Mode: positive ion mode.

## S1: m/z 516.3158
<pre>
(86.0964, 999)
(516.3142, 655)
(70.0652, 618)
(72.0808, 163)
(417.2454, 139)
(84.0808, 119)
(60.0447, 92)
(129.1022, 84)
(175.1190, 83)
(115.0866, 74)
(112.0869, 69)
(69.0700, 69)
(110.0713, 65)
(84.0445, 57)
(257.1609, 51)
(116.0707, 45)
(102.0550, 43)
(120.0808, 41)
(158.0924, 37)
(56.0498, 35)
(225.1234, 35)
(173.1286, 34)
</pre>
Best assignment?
C22H42N7O7+; most likely C22H41N7O7 as [M+H]+. No structure assigned. It comes off at 2.5 min.
Fragment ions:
60.0447: C2H6NO+
69.0700: C5H9+
70.0652: C4H8N+
72.0808: C4H10N+
84.0445: C4H6NO+
84.0808: C5H10N+
86.0964: C5H12N+
102.0550: C4H8NO2+
110.0713: C5H8N3+
112.0869: C5H10N3+
115.0866: C5H11N2O+
116.0707: C5H10NO2+
120.0808: C8H10N+
129.1022: C6H13N2O+
175.1190: C6H15N4O2+
257.1609: C11H21N4O3+
417.2454: C17H33N6O6+ (loss of C5H9NO)
516.3142: C22H42N7O7+ precursor

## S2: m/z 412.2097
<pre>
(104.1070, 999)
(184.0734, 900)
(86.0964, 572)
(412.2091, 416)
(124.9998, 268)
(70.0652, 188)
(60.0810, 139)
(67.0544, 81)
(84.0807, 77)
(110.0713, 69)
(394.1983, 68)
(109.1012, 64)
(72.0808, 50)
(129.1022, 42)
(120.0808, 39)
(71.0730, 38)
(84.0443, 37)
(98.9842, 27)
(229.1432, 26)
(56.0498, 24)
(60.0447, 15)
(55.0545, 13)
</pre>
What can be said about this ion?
A weak lead: LPC 9:1;O, C17H34NO8P, [M+H]+. It comes off at 2.5 min.
Fragment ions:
60.0810: C3H10N+
67.0544: C5H7+
70.0652: C4H8N+
72.0808: C4H10N+
84.0807: C5H10N+
86.0964: C5H12N+
104.1070: C5H14NO+
109.1012: C8H13+
124.9998: C2H6O4P+
184.0734: C5H15NO4P+
394.1983: C17H33NO7P+ (loss of H2O)
412.2091: C17H35NO8P+ precursor

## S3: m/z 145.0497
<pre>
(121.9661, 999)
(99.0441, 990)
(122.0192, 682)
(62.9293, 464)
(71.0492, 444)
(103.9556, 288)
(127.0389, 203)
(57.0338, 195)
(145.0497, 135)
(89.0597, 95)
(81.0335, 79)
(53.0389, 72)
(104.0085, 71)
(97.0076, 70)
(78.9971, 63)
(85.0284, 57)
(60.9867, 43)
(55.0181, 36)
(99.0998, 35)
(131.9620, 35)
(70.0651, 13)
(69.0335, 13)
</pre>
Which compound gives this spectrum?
Ion formula C6H9O4+; adduct and structure open. Some main peaks are unassigned, so the spectrum may be mixed. It comes off at 2.4 min.

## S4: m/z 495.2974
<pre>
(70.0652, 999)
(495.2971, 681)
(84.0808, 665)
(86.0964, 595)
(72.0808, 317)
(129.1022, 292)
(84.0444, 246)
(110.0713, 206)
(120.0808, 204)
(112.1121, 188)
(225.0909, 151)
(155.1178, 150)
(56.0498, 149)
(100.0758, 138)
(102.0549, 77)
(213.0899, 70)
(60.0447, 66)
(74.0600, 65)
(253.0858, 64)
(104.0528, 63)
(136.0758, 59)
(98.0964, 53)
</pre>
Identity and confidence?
C28H39N4O4+; most likely C28H38N4O4 as [M+H]+. No structure assigned. It comes off at 2.5 min.
Possible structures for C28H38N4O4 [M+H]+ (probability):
O=C1CC2NCCCNCCCCN(CCCN1)C(=O)CCc1ccc(O)c(c1)Oc1ccc2cc1 (in silico) 0.17
none of these 0.83
Fragment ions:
56.0498: C3H6N+
60.0447: C2H6NO+
70.0652: C4H8N+
72.0808: C4H10N+
74.0600: C3H8NO+
84.0444: C4H6NO+
84.0808: C5H10N+
86.0964: C5H12N+
98.0964: C6H12N+
100.0758: C5H10NO+
102.0549: C4H8NO2+
110.0713: C5H8N3+
112.1121: C7H14N+
120.0808: C8H10N+
129.1022: C6H13N2O+
136.0758: C8H10NO+
155.1178: C8H15N2O+
225.0909: C15H13O2+
253.0858: C16H13O3+
495.2971: C28H39N4O4+ precursor

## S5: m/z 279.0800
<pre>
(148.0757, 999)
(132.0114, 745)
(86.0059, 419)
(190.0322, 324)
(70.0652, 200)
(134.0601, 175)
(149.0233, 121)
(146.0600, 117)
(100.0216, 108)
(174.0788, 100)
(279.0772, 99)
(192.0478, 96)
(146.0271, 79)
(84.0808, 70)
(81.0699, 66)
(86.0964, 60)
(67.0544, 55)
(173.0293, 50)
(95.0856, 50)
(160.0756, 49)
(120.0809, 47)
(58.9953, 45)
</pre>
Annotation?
[M+H]+ of C13H14N2O3S, probably O=C(O)C1CSC(Cc2c[nH]c3ccc(O)cc23)N1. Class: Carboxylic acids and derivatives. It comes off at 2.4 min.
Possible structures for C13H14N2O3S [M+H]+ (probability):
O=C(O)C1CSC(Cc2c[nH]c3ccc(O)cc23)N1 0.72
none of these 0.28
Fragment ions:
58.9953: C2H3S+
67.0544: C5H7+
70.0652: C4H8N+
81.0699: C6H9+
84.0808: C5H10N+
86.0059: C3H4NS+
95.0856: C7H11+
100.0216: C4H6NS+
120.0809: C8H10N+
132.0114: C4H6NO2S+ (piece *C1NC(C(=O)O)CS1)
134.0601: C8H8NO+ (piece *c1c[nH]c2ccc(O)cc12)
146.0271: C5H8NO2S+ (piece *CC1NC(C(=O)O)CS1)
146.0600: C9H8NO+ (piece *Cc1c[nH]c2ccc(O)cc12)
148.0757: C9H10NO+ (piece *Cc1c[nH]c2ccc(O)cc12)
149.0233: C8H5O3+
160.0756: C10H10NO+
174.0788: C10H10N2O+•
190.0322: C10H8NOS+ (loss of C3H7NO2)
192.0478: C10H10NOS+ (loss of C3H5NO2)
279.0772: C13H15N2O3S+ precursor

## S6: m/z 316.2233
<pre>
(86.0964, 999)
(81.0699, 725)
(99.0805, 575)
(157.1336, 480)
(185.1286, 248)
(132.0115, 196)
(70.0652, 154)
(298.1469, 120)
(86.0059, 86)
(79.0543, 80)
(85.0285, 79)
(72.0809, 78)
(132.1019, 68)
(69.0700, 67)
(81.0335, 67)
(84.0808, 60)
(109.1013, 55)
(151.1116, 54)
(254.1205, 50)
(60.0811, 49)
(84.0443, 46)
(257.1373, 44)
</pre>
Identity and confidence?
C15H30N3O4+; most likely C15H29N3O4 as [M+H]+. No structure assigned. This scan alone may not settle the call. It comes off at 2.5 min.
Fragment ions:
60.0811: C3H10N+
69.0700: C5H9+
70.0652: C4H8N+
72.0809: C4H10N+
79.0543: C6H7+
81.0335: C5H5O+
81.0699: C6H9+
84.0443: C4H6NO+
84.0808: C5H10N+
85.0285: C4H5O2+
86.0964: C5H12N+
99.0805: C6H11O+
109.1013: C8H13+
132.1019: C6H14NO2+
151.1116: C10H15O+
157.1336: C8H17N2O+
185.1286: C9H17N2O2+

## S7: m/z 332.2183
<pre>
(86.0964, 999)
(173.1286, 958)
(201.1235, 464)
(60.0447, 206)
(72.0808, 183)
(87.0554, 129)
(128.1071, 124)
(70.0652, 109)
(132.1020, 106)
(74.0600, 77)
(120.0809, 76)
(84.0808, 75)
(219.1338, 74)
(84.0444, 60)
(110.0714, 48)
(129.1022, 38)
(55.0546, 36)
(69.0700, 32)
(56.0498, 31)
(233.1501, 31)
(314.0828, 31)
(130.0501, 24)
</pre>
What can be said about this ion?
[M+H]+ of C15H29N3O5; a weak lead is Leu-Ser-Ile, CCC(C)C(NC(=O)C(CO)NC(=O)C(N)CC(C)C)C(=O)O or something close to it. It comes off at 2.5 min.
Possible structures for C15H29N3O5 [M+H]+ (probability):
Ile-Ser-Ile, CCC(C)C(N)C(=O)NC(CO)C(=O)NC(C(=O)O)C(C)CC 0.11
Leu-Ser-Leu, CC(C)CC(N)C(=O)NC(CO)C(=O)NC(CC(C)C)C(=O)O 0.06
Ile-Ser-Leu, CCC(C)C(N)C(=O)NC(CO)C(=O)NC(CC(C)C)C(=O)O 0.04
Leu-Ser-Ile, CCC(C)C(NC(=O)C(CO)NC(=O)C(N)CC(C)C)C(=O)O 0.04
none of these 0.75
Fragment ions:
60.0447: C2H6NO+
70.0652: C4H8N+
72.0808: C4H10N+
74.0600: C3H8NO+
84.0444: C4H6NO+
84.0808: C5H10N+
86.0964: C5H12N+
87.0554: C3H7N2O+
110.0714: C5H8N3+
120.0809: C8H10N+
128.1071: C7H14NO+
132.1020: C6H14NO2+
173.1286: C8H17N2O2+
201.1235: C9H17N2O3+
219.1338: C9H19N2O4+

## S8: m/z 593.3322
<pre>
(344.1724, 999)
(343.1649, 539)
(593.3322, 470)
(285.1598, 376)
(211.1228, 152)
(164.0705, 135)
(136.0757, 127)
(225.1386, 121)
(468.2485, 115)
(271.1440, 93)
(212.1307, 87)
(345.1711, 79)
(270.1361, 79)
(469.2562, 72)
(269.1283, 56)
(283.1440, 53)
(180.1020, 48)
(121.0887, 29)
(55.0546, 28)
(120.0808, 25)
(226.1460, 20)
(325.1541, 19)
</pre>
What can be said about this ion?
C33H45N4O6+; most likely C33H44N4O6 as [M+H]+. No structure assigned. Class: Tetrapyrroles and derivatives. It comes off at 2.6 min.
Possible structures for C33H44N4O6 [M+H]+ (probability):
CCC1=C(C)C(CC2=NC(=Cc3[nH]c(CC4NC(=O)C(C)C4CC)c(C)c3CCC(=O)O)C(CCC(=O)O)=C2C)NC1=O (in silico) 0.17
none of these 0.83
Fragment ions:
136.0757: C8H10NO+
164.0705: C9H10NO2+
180.1020: C10H14NO2+
211.1228: C14H15N2+
225.1386: C15H17N2+
269.1283: C16H17N2O2+
271.1440: C16H19N2O2+
283.1440: C17H19N2O2+
285.1598: C17H21N2O2+
343.1649: C19H23N2O4+
344.1724: C19H24N2O4+•
468.2485: C26H34N3O5+
593.3322: C33H45N4O6+ precursor

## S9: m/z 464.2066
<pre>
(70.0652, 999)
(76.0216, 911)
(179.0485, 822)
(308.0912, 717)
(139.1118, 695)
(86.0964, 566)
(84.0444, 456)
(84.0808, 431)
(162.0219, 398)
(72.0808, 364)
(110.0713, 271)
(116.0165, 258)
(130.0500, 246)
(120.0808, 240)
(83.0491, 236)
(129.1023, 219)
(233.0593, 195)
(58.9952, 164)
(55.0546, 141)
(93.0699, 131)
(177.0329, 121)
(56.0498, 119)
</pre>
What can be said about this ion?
[M+H]+ of C19H33N3O8S; probably 4-hydroxynonenal glutathione, CCCCCC(O)C(CC=O)SCC(NC(=O)CCC(N)C(=O)O)C(=O)NCC(=O)O or a near isomer. It comes off at 2.6 min.
Possible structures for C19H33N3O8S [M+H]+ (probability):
GSHNA, CCCCCC1OC(O)CC1SCC(NC(=O)CCC(N)C(=O)O)C(=O)NCC(=O)O 0.30
4-hydroxynonenal glutathione, CCCCCC(O)C(CC=O)SCC(NC(=O)CCC(N)C(=O)O)C(=O)NCC(=O)O 0.29
none of these 0.41
Fragment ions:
55.0546: C4H7+
56.0498: C3H6N+
58.9952: C2H3S+
70.0652: C4H8N+
72.0808: C4H10N+
76.0216: C2H6NS+
83.0491: C5H7O+
84.0444: C4H6NO+
84.0808: C5H10N+
86.0964: C5H12N+
93.0699: C7H9+
110.0713: C5H8N3+
116.0165: C4H6NOS+
120.0808: C8H10N+
129.1023: C6H13N2O+
130.0500: C5H8NO3+
139.1118: C9H15O+
162.0219: C5H8NO3S+
308.0912: C10H18N3O6S+

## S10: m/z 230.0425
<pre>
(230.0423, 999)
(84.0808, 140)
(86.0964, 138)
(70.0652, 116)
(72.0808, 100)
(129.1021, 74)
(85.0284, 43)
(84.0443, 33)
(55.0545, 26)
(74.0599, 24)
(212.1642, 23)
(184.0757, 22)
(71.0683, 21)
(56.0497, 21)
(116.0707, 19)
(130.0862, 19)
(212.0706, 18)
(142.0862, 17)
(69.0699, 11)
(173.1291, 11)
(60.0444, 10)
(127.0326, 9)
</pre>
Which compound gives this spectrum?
Best ion formula, uncertain: C10H9NNaO4+. Another ion of the same compound would help confirm this. It comes off at 2.4 min.

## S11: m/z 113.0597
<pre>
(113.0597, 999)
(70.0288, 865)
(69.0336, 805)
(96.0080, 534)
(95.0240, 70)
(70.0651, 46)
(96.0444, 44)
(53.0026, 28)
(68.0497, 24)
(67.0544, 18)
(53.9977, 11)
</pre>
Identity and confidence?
Ion formula C6H9O2+; adduct and structure open. It comes off at 2.7 min.

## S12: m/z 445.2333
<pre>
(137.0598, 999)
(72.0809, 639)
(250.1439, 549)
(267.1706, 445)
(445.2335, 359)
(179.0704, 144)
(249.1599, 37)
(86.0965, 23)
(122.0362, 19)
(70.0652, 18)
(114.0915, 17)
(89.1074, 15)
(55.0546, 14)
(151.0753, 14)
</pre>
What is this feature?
[M+H]+ of C24H32N2O6; best candidate, uncertain: JBIR-94, COc1cc(CCC(=O)NCCCCNC(=O)CCc2ccc(O)c(OC)c2)ccc1O. It comes off at 2.6 min.
Possible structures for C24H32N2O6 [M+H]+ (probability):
JBIR-94, COc1cc(CCC(=O)NCCCCNC(=O)CCc2ccc(O)c(OC)c2)ccc1O 0.69
none of these 0.31
Fragment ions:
72.0809: C4H10N+
137.0598: C8H9O2+
179.0704: C10H11O3+
250.1439: C14H20NO3+
267.1706: C14H23N2O3+
445.2335: C24H33N2O6+ precursor

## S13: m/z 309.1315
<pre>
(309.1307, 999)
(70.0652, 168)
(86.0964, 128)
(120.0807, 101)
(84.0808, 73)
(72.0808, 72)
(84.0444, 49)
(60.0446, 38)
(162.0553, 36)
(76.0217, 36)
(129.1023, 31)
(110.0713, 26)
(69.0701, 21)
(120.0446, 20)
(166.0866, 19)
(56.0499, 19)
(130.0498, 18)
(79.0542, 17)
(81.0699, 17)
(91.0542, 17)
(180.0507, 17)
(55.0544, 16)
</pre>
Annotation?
Small ions: 166.0866 C9H12NO2+, 130.0498 C5H8NO3+, 129.1023 C6H13N2O+, 120.0807 C8H10N+, 110.0713 C5H8N3+, 91.0542 C7H7+, 86.0964 C5H12N+, 84.0808 C5H10N+, 84.0444 C4H6NO+, 81.0699 C6H9+, 79.0542 C6H7+, 72.0808 C4H10N+, 70.0652 C4H8N+, 69.0701 C5H9+, 60.0446 C2H6NO+, 56.0499 C3H6N+, 55.0544 C4H7+. Possible markers: 120.0807 (phenylalanine immonium), 110.0713 (histidine immonium), 86.0964 (leucine or isoleucine immonium). It comes off at 2.5 min.

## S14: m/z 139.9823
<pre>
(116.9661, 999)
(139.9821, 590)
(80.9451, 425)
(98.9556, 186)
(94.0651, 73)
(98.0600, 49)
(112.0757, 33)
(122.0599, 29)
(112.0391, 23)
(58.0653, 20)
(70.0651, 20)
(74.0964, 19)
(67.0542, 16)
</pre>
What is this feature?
Reads as inorganic or metal-containing ion. It comes off at 2.4 min.

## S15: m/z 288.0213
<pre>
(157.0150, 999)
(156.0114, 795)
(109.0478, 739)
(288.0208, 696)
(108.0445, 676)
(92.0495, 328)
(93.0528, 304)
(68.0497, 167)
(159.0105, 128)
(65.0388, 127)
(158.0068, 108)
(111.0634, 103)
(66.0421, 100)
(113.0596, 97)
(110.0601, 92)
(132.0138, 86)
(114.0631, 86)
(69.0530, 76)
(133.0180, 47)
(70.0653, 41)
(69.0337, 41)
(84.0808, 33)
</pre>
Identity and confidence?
[M+H]+ of C10H10ClN3O3S; best candidate, uncertain: Cc1onc(NS(=O)(=O)c2ccc(N)cc2)c1Cl. This scan alone may not settle the call. It comes off at 2.6 min.
Possible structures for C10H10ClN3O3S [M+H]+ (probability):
Cc1onc(NS(=O)(=O)c2ccc(N)cc2)c1Cl 0.56
none of these 0.44
Fragment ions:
65.0388: C5H5+
68.0497: C4H6N+
69.0337: C4H5O+
70.0653: C4H8N+
92.0495: C6H6N+
108.0445: C6H6NO+
110.0601: C6H8NO+
113.0596: C6H9O2+
156.0114: C6H6NO2S+
159.0105: C6H7O3S+
288.0208: C10H11ClN3O3S+ precursor

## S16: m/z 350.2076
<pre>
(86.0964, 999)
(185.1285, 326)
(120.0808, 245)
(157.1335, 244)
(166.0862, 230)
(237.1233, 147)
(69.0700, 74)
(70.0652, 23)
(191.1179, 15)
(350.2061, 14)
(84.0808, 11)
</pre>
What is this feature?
[M+H]+ of C18H27N3O4; probably Ile-Ala-Phe, CCC(C)C(N)C(=O)NC(C)C(=O)NC(Cc1ccccc1)C(=O)O or a near isomer. Class: Polypeptides. It comes off at 2.5 min.
Possible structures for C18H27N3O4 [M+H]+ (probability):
Ile-Ala-Phe, CCC(C)C(N)C(=O)NC(C)C(=O)NC(Cc1ccccc1)C(=O)O 0.73
Leu-Ala-Phe, CC(C)CC(N)C(=O)NC(C)C(=O)NC(Cc1ccccc1)C(=O)O 0.06
none of these 0.21
Fragment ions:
69.0700: C5H9+
86.0964: C5H12N+
120.0808: C8H10N+
157.1335: C8H17N2O+
166.0862: C9H12NO2+
185.1285: C9H17N2O2+
237.1233: C12H17N2O3+
350.2061: C18H28N3O4+ precursor

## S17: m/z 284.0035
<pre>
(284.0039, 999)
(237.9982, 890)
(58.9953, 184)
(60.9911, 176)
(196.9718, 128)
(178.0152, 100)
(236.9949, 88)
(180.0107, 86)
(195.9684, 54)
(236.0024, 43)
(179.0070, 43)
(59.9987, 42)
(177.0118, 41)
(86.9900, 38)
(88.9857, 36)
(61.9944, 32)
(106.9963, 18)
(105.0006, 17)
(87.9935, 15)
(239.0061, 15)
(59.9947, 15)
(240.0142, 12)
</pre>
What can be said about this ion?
Losses from the precursor: CH2O2 to 237.9982. Candidate ion formulas, none certain: C11H10NO4S2+ 0.08. It comes off at 2.6 min.

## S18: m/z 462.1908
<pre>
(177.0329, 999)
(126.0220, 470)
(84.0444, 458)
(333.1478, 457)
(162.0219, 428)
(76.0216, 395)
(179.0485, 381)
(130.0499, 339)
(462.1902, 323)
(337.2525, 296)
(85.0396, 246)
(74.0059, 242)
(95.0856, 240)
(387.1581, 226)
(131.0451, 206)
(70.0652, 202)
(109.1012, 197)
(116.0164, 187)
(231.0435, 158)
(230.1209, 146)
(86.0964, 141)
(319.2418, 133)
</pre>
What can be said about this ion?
C19H32N3O8S+; most likely C19H31N3O8S as [M+H]+. No structure assigned. Class: Carboxylic acids and derivatives. This scan alone may not settle the call. It comes off at 2.6 min.
Fragment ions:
70.0652: C4H8N+
74.0059: C2H4NS+
76.0216: C2H6NS+
84.0444: C4H6NO+
85.0396: C3H5N2O+
86.0964: C5H12N+
95.0856: C7H11+
109.1012: C8H13+
116.0164: C4H6NOS+
126.0220: C2H8NO3S+
130.0499: C5H8NO3+
131.0451: C4H7N2O3+
162.0219: C5H8NO3S+
230.1209: C11H20NO2S+
333.1478: C14H25N2O5S+
387.1581: C17H27N2O6S+ (loss of C2H5NO2)
462.1902: C19H32N3O8S+ precursor

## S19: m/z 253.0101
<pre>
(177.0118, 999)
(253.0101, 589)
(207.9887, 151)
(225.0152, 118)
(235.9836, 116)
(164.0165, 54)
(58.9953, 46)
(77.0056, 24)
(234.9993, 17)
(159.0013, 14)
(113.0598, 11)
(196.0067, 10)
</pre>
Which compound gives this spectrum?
[M+H]+ of C10H8N2O2S2; best candidate, uncertain: Oc1ccc2nc(C3=NC(O)CS3)sc2c1. Class: Benzothiazoles. It comes off at 2.6 min.
Possible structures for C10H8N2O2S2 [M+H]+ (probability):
Oc1ccc2nc(C3=NC(O)CS3)sc2c1 0.63
Oc1cccc2sc(C3=NC(O)CS3)nc12 (in silico) 0.03
none of these 0.34
Fragment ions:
58.9953: C2H3S+
164.0165: C8H6NOS+ (loss of C2H3NOS)
177.0118: C8H5N2OS+ (loss of C2H4OS)
207.9887: C9H6NOS2+ (loss of CH3NO)
225.0152: C9H9N2OS2+ (loss of CO)
235.9836: C10H6NO2S2+ (loss of NH3)
253.0101: C10H9N2O2S2+ precursor

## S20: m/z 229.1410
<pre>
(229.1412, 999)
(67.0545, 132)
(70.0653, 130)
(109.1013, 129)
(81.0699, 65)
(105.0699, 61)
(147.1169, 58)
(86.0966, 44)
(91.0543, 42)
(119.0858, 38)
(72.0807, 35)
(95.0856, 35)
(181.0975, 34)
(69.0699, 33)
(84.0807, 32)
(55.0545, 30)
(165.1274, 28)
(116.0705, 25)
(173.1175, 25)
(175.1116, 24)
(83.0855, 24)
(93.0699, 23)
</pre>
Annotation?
Small ions: 173.1175 C9H17O3+, 86.0966 C5H12N+, 84.0807 C5H10N+, 72.0807 C4H10N+, 70.0653 C4H8N+. Possible markers: 86.0966 (leucine or isoleucine immonium), 84.0807 (lysine or pipecolate immonium), 70.0653 (proline immonium). It comes off at 2.6 min.

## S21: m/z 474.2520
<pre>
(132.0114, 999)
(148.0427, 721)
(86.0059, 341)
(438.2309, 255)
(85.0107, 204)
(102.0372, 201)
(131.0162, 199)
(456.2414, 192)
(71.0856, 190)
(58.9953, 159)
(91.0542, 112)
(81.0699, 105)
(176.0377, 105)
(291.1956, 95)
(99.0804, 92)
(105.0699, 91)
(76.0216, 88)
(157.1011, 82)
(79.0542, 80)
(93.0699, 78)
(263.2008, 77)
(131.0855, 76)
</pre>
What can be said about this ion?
C23H40NO7S+; most likely C23H39NO7S as [M+H]+. No structure assigned. Class: Carboxylic acids and derivatives. It comes off at 2.6 min.
Fragment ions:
58.9953: C2H3S+
71.0856: C5H11+
76.0216: C2H6NS+
79.0542: C6H7+
81.0699: C6H9+
85.0107: C4H5S+
86.0059: C3H4NS+
91.0542: C7H7+
93.0699: C7H9+
99.0804: C6H11O+
102.0372: C4H8NS+
105.0699: C8H9+
131.0162: C5H7O2S+
131.0855: C10H11+
132.0114: C4H6NO2S+
148.0427: C5H10NO2S+
157.1011: C12H13+
176.0377: C6H10NO3S+
263.2008: C17H27O2+
291.1956: C18H27O3+
438.2309: C23H36NO5S+ (loss of 2 H2O)
456.2414: C23H38NO6S+ (loss of H2O)

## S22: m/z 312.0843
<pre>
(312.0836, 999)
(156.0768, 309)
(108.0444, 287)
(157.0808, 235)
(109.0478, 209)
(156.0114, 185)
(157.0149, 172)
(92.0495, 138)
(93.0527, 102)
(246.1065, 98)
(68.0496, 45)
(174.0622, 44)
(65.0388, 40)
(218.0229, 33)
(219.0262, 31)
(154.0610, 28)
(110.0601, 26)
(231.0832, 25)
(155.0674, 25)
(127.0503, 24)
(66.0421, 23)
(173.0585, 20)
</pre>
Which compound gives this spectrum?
Small ions: 156.0768 C6H10N3O2+, 154.0610 C6H8N3O2+, 127.0503 C5H7N2O2+, 110.0601 C6H8NO+, 108.0444 C6H6NO+, 92.0495 C6H6N+, 68.0496 C4H6N+, 65.0388 C5H5+. It comes off at 2.7 min.

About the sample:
Source: Mus musculus
Mass spectrometer: Q Exactive
Study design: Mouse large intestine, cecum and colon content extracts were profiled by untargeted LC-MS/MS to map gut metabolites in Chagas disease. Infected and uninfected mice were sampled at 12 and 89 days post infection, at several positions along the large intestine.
Time: 12 days post infection
Setting: 5 cm from anus
Method: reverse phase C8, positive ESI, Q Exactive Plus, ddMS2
Treatment: Trypanosoma cruzi infection
Health: Chagas disease
Material: large intestine tissue
Data set: Mice GIMap Large-Intestine Positive
